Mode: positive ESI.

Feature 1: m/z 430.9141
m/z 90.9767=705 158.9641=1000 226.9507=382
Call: Likely salt cluster ion: C6H6O12Na7+. Eluted at 672 s.

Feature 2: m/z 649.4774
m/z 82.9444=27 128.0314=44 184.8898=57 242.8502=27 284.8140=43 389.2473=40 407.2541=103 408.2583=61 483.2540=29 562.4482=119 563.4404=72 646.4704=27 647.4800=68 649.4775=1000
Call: Composition C35H66N2NaO7+; not identified further. A better scan would help confirm this. Eluted at 607 s.

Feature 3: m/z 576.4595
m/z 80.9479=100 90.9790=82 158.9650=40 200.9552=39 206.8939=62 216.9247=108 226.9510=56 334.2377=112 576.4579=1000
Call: Ion formula probably C33H63NNaO5+. This ion alone may not settle the call. Eluted at 648 s.

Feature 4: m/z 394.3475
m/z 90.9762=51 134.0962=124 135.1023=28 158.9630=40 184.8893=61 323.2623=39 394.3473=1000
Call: Tentatively DODPA, CC(C)(C)CC(C)(C)c1ccc(Nc2ccc(C(C)(C)CC(C)(C)C)cc2)cc1 or a related isomer (C28H43N, [M+H]+). Eluted at 617 s.

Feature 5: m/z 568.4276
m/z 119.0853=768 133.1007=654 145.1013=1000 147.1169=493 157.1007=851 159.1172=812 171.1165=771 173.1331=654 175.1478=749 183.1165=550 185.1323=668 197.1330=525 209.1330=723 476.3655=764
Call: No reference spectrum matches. Tentative formulas, best first: C38H54N3O+ (score 0.10, explains 100%). By mass alone: 173.1331 C13H17+, 171.1165 C13H15+, 159.1172 C12H15+, 157.1007 C12H13+, 147.1169 C11H15+, 145.1013 C11H13+, 133.1007 C10H13+, 119.0853 C9H11+. Eluted at 594 s.

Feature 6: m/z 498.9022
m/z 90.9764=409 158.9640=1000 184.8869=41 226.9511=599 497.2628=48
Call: Likely salt cluster ion: C7H3O10F6Na6+. Eluted at 689 s.

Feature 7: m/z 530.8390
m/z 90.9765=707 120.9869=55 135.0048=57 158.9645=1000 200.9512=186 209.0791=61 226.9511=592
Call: Likely salt cluster ion: C5H9O12Cl2Na7K+. Eluted at 733 s.

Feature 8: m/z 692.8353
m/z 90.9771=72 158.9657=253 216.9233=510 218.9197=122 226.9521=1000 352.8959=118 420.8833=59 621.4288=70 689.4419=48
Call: Reads as inorganic or metal-containing ion. Eluted at 701 s.

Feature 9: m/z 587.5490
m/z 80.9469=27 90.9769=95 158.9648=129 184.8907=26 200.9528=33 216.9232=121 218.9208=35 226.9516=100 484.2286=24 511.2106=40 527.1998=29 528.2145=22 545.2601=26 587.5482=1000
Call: Reads as inorganic or metal-containing ion. Eluted at 656 s.

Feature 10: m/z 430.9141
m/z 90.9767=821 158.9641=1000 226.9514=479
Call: Likely salt cluster ion: C6H6O12Na7+. Eluted at 741 s.

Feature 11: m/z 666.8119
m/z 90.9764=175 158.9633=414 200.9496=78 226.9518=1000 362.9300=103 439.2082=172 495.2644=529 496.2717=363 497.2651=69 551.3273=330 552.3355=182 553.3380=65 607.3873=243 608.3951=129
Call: Reads as inorganic or metal-containing ion. A better scan would help confirm this. Eluted at 701 s.

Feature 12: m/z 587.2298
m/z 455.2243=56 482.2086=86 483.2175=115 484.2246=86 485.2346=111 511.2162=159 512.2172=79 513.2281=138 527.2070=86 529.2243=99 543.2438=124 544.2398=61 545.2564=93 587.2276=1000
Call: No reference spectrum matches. Formula: undetermined. Mass differences fit C2H4O2 to 527.2070, C2H2O3 to 513.2281. Eluted at 603 s.

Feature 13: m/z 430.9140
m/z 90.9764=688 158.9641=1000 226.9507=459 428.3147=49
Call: Likely salt cluster ion: C6H6O12Na7+. Eluted at 671 s.

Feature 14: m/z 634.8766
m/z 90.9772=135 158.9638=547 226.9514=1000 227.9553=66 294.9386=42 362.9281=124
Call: Reads as inorganic or metal-containing ion. Eluted at 707 s.

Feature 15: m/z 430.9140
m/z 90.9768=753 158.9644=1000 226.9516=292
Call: Likely salt cluster ion: C6H6O12Na7+. Eluted at 705 s.

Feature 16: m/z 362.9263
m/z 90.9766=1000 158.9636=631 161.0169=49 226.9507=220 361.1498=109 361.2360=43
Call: Reads as inorganic or metal-containing ion. Eluted at 690 s.

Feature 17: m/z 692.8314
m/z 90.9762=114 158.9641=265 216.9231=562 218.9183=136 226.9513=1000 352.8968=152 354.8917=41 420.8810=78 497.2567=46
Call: Reads as inorganic or metal-containing ion. Eluted at 731 s.

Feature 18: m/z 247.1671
m/z 107.0607=65(C6H7N2+) 124.0870=1000(C6H10N3+) 125.0899=57 148.0873=262(C8H10N3+ (C4H9N3 lost)) 165.1141=113(C8H13N4+ (C4H6N2 lost))
Call: Ion formula probably C12H19N6+. Eluted at 740 s.

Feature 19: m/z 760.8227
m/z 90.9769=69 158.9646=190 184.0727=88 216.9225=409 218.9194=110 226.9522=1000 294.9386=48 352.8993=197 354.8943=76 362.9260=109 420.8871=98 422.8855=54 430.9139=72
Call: Likely salt cluster ion: C10H10O20ClNa12+. Eluted at 739 s.

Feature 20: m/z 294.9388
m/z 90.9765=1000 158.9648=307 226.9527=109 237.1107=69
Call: Reads as inorganic or metal-containing ion. Eluted at 735 s.

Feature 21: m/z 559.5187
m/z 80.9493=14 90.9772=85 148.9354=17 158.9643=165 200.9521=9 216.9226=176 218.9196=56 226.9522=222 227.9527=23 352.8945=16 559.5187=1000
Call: Reads as inorganic or metal-containing ion. Eluted at 737 s.

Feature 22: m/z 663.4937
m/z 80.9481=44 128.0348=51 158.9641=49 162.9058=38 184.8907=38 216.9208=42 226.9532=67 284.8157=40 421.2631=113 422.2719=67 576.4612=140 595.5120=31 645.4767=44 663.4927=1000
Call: Composition C36H68N2NaO7+; not identified further. A better scan would help confirm this. Eluted at 622 s.

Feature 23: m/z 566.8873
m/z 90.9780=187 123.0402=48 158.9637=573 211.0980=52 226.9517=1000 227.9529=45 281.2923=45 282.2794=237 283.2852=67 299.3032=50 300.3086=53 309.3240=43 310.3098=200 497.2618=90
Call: Reads as inorganic or metal-containing ion. Eluted at 675 s.

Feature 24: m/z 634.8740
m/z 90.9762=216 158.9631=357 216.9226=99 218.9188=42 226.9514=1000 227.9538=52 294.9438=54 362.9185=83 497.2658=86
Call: Reads as inorganic or metal-containing ion. Eluted at 683 s.

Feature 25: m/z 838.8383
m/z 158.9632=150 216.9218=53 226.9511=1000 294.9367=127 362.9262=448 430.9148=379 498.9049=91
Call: Likely salt cluster ion: C12H8O20F6Na11+. Eluted at 734 s.

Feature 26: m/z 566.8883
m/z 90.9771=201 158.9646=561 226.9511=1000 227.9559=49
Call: Reads as inorganic or metal-containing ion. Eluted at 712 s.

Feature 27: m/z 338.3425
m/z 83.0859=748(C6H11+) 93.0692=528(C7H9+) 95.0859=654(C7H11+) 97.0646=497(C6H9O+) 97.1010=865(C7H13+) 100.0756=543(C5H10NO+) 107.0850=480(C8H11+) 109.1004=455(C8H13+) 111.0804=446(C7H11O+) 114.0910=853(C6H12NO+) 121.1015=691(C9H13+) 135.1172=1000(C10H15+) 149.1323=480(C11H17+) 338.3411=673(C22H44NO+ (precursor))
Call: C22H44NO+; most likely C22H43NO as [M+H]+. No structure assigned. Likely class: Fatty Acyls. Eluted at 587 s.

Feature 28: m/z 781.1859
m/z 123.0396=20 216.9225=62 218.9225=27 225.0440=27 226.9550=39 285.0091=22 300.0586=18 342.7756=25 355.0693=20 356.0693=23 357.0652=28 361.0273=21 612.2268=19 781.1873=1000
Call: Reads as siloxane background ion. A better scan would help confirm this. Eluted at 630 s.

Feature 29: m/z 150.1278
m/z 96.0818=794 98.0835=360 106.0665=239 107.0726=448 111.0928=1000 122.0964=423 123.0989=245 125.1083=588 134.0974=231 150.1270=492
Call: Composition C10H16N+; not identified further. A better scan would help confirm this. Eluted at 728 s.

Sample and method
Source: Kyphosus
Mass spectrometer: maXis
Gut section: midgut 4
Material: gut digesta
Extract: 50% MeOH/H2O
Method: polar C18, ESI positive, DDA, maXis HD
Dataset: Fishgut Samples from Kona June 2019
MassIVE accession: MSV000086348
